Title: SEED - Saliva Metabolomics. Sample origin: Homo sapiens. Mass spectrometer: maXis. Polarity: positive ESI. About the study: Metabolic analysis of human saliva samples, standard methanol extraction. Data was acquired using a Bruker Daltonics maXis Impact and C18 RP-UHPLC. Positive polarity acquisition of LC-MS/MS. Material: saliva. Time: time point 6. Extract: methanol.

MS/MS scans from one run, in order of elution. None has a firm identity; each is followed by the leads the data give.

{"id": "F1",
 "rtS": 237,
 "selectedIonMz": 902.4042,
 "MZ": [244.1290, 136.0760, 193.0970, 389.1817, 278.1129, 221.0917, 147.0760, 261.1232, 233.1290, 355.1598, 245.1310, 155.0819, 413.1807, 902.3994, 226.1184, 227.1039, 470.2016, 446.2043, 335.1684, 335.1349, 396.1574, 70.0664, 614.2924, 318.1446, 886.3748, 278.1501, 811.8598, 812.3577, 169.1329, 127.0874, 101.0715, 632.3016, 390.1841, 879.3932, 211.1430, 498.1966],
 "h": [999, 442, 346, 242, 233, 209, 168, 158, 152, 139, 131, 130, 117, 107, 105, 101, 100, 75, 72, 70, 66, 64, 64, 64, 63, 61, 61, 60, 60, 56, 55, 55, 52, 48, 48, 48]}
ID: Best ion formula, uncertain: C44H56N9O12+. Confidence 0.58.
Fragment ions: 70.0664 C4H8N+; 101.0715 C4H9N2O+; 127.0874 C6H11N2O+; 136.0760 C8H10NO+; 155.0819 C7H11N2O2+; 886.3748 C43H52N9O12+; 902.3994 C44H56N9O12+ precursor

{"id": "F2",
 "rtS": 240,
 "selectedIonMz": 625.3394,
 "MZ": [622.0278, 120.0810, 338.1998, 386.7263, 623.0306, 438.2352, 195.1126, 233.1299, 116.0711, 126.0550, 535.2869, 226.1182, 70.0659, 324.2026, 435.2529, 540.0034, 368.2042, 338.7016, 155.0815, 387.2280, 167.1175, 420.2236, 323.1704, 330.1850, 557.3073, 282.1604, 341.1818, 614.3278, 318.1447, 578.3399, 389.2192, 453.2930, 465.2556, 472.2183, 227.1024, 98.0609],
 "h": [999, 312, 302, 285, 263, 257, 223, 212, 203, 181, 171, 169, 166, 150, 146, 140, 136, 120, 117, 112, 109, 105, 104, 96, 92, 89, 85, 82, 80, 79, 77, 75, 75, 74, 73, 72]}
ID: Fragments with one fitting formula: 116.0711 C5H10NO2+, 70.0659 C4H8N+. Often a marker: 70.0659 (proline immonium); isomers are possible. No confident formula. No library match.

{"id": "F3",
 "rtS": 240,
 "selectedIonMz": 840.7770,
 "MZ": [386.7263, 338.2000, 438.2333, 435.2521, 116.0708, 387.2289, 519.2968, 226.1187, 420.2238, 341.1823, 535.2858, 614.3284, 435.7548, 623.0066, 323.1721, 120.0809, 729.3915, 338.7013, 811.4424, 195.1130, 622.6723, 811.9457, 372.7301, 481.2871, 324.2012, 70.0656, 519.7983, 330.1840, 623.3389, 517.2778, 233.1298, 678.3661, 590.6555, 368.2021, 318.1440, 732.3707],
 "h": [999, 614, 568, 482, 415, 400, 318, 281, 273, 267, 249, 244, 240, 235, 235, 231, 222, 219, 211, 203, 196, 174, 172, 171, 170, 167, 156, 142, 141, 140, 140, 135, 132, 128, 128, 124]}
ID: Fragments with one fitting formula: 116.0708 C5H10NO2+, 70.0656 C4H8N+. Often a marker: 70.0656 (proline immonium); isomers are possible. No confident formula. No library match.

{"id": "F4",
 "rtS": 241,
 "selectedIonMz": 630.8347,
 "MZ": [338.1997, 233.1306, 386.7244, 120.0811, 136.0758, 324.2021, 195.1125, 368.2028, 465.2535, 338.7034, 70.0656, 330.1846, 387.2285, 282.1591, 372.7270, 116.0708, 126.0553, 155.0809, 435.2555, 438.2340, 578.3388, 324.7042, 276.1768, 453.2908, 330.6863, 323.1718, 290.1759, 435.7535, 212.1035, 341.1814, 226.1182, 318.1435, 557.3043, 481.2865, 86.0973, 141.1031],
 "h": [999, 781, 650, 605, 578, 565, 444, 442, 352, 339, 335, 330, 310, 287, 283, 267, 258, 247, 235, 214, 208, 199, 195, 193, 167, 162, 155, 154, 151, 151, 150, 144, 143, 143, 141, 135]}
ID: Fragments with one fitting formula: 116.0708 C5H10NO2+, 86.0973 C5H12N+, 70.0656 C4H8N+. Often a marker: 70.0656 (proline immonium); isomers are possible. No confident formula. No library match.

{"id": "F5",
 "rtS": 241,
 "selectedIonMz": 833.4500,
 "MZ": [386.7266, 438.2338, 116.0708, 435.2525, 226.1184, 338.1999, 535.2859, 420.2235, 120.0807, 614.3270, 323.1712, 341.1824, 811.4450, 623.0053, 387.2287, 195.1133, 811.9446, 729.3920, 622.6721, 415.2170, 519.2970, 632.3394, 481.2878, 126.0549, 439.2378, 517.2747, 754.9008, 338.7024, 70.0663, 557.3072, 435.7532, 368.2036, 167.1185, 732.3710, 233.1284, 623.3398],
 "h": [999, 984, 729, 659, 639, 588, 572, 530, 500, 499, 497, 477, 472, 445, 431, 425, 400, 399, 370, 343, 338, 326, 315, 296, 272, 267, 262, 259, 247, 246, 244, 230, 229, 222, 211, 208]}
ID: Fragments with one fitting formula: 116.0708 C5H10NO2+, 70.0663 C4H8N+. Often a marker: 70.0663 (proline immonium); isomers are possible. No confident formula. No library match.

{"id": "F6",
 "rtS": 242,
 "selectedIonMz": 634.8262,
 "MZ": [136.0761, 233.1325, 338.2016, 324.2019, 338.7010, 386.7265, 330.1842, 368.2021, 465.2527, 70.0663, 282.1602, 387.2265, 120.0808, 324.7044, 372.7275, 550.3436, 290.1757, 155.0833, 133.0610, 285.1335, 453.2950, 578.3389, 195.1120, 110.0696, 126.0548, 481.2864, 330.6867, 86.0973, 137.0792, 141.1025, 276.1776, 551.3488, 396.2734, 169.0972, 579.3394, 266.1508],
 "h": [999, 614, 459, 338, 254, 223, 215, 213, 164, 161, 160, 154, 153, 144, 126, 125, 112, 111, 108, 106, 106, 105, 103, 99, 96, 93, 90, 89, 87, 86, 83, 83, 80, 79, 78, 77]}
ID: Fragments with one fitting formula: 86.0973 C5H12N+, 70.0663 C4H8N+. Often a marker: 70.0663 (proline immonium); isomers are possible. No confident formula. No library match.

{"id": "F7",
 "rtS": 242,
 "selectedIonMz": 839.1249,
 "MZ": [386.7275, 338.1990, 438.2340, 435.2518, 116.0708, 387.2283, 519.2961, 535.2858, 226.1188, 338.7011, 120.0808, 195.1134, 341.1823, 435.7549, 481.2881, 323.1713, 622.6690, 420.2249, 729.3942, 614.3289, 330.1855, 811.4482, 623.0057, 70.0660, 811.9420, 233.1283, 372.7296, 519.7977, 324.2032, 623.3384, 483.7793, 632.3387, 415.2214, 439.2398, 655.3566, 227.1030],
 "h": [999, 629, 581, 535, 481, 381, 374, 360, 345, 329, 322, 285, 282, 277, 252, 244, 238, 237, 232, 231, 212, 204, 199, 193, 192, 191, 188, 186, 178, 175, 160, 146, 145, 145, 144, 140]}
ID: Fragments with one fitting formula: 116.0708 C5H10NO2+, 70.0660 C4H8N+. Often a marker: 70.0660 (proline immonium); isomers are possible. No confident formula. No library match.

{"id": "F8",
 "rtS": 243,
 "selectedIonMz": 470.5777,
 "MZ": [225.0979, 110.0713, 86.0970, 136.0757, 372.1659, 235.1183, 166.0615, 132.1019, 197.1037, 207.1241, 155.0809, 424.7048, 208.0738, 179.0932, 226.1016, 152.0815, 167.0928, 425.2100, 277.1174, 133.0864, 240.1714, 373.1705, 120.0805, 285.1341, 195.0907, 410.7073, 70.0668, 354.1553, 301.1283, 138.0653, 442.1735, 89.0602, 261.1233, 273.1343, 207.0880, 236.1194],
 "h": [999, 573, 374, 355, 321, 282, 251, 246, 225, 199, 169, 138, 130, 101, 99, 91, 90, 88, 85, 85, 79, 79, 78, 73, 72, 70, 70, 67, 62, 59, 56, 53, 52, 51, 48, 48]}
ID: Fragments with one fitting formula: 89.0602 C4H9O2+, 86.0970 C5H12N+, 70.0668 C4H8N+. Often a marker: 86.0970 (leucine or isoleucine immonium); isomers are possible. No confident formula. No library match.

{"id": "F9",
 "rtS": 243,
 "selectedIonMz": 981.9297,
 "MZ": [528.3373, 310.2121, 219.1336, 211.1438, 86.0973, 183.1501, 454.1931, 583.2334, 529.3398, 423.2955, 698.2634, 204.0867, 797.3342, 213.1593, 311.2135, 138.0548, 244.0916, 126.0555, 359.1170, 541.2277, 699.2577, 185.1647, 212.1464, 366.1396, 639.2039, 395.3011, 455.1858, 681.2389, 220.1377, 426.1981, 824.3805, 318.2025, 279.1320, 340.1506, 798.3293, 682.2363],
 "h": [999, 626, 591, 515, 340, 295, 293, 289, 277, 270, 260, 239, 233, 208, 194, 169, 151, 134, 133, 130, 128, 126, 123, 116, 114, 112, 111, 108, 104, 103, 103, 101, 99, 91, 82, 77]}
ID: Fragments with one fitting formula: 86.0973 C5H12N+. Often a marker: 86.0973 (leucine or isoleucine immonium); isomers are possible. No confident formula. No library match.

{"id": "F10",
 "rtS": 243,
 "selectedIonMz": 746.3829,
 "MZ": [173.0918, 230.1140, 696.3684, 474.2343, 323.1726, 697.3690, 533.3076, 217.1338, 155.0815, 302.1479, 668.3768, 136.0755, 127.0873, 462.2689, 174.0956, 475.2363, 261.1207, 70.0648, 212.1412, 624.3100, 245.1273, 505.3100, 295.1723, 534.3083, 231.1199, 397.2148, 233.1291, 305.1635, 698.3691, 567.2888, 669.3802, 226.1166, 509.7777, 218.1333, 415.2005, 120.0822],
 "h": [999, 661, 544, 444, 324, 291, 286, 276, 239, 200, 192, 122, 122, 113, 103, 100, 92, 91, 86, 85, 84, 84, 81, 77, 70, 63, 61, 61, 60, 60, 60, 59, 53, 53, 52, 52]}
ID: Fragments with one fitting formula: 120.0822 C8H10N+, 70.0648 C4H8N+. No confident formula. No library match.

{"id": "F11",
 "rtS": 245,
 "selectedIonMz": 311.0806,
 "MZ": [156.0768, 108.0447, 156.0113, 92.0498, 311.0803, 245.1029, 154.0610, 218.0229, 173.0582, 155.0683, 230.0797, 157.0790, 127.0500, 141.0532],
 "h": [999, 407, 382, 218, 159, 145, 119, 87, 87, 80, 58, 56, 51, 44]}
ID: [M+H]+ of C12H14N4O4S, probably Sulfadimethoxine, COc1cc(NS(=O)(=O)c2ccc(N)cc2)nc(OC)n1. Class: Benzene and substituted derivatives. Confidence 0.79.
Fragment ions: 92.0498 C6H6N+ from *c1ccc(N)cc1; 108.0447 C6H6NO+; 127.0500 C5H7N2O2+; 154.0610 C6H8N3O2+ from *Nc1cc(OC)nc(OC)n1; 156.0113 C6H6NO2S+ from *S(=O)(=O)c1ccc(N)cc1; 156.0768 C6H10N3O2+ from *Nc1cc(OC)nc(OC)n1; 173.0582 C6H9N2O4+; 218.0229 C6H8N3O4S+ from *S(=O)(=O)Nc1cc(OC)nc(OC)n1; 245.1029 C12H13N4O2+; 311.0803 C12H15N4O4S+ precursor
Chance of each structure for C12H14N4O4S [M+H]+: Sulfadimethoxine, COc1cc(NS(=O)(=O)c2ccc(N)cc2)nc(OC)n1 (79%); sulphamoprine, COc1cc(OC)nc(NS(=O)(=O)c2ccc(N)cc2)n1 (9%); Sulfadoxine, COc1ncnc(NS(=O)(=O)c2ccc(N)cc2)c1OC (5%); something else (7%)

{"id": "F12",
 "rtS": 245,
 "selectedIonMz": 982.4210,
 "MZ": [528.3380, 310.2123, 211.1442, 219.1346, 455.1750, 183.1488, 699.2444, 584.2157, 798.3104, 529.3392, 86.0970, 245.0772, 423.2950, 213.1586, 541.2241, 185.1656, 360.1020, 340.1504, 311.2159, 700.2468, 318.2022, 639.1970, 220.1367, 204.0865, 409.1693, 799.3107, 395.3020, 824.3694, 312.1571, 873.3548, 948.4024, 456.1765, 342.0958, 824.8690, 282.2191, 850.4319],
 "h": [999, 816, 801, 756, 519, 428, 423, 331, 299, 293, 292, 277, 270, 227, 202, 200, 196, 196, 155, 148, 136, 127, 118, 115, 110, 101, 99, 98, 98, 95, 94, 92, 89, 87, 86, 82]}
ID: Fragments with one fitting formula: 86.0970 C5H12N+. Often a marker: 86.0970 (leucine or isoleucine immonium); isomers are possible. No confident formula. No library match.

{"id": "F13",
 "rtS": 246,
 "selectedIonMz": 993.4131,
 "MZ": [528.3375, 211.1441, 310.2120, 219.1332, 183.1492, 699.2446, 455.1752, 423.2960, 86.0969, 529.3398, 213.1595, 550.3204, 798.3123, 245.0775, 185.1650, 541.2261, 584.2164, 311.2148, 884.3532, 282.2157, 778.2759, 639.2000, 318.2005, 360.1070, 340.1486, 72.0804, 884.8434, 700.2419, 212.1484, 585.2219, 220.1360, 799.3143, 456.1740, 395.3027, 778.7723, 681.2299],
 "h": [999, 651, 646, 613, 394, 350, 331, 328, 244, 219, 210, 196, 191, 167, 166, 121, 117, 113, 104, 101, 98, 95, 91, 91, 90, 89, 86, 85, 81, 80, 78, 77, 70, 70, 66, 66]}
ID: Fragments with one fitting formula: 86.0969 C5H12N+, 72.0804 C4H10N+. Often a marker: 86.0969 (leucine or isoleucine immonium); isomers are possible. No confident formula. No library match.

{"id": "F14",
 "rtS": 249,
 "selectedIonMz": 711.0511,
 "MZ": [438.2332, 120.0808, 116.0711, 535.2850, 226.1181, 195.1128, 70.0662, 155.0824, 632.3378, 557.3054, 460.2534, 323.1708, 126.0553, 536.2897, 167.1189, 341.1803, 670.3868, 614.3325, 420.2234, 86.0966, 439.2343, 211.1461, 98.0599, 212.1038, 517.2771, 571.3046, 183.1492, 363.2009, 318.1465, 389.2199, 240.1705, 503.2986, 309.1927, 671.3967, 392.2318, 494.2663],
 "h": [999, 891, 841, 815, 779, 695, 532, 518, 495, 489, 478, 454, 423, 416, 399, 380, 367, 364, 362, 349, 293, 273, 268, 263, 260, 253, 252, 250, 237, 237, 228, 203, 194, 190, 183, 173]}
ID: Fragments with one fitting formula: 116.0711 C5H10NO2+, 86.0966 C5H12N+, 70.0662 C4H8N+. Often a marker: 86.0966 (leucine or isoleucine immonium), 70.0662 (proline immonium); isomers are possible. No confident formula. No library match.

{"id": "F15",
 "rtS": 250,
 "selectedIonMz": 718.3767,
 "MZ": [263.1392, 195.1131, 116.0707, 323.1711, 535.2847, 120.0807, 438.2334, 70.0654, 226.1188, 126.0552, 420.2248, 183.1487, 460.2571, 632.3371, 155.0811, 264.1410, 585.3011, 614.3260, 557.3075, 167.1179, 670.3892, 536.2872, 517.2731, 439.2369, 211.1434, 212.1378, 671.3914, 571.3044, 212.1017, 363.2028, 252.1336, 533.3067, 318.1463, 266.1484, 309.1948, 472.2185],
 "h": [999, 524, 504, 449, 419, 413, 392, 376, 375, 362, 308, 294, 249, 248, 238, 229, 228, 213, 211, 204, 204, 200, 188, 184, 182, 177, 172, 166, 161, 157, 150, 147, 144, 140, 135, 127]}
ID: Fragments with one fitting formula: 116.0707 C5H10NO2+, 70.0654 C4H8N+. Often a marker: 70.0654 (proline immonium); isomers are possible. No confident formula. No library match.

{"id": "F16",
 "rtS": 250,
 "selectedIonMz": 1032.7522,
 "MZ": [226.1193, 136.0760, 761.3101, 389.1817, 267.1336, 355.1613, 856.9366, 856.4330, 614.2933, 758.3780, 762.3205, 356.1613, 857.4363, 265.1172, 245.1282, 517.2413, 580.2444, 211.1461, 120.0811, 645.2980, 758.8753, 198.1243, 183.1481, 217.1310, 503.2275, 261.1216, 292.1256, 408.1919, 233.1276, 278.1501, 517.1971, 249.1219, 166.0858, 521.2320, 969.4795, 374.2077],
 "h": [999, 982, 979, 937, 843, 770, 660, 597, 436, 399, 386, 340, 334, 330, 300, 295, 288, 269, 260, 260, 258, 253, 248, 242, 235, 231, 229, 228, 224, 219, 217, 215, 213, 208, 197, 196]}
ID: No confident formula. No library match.
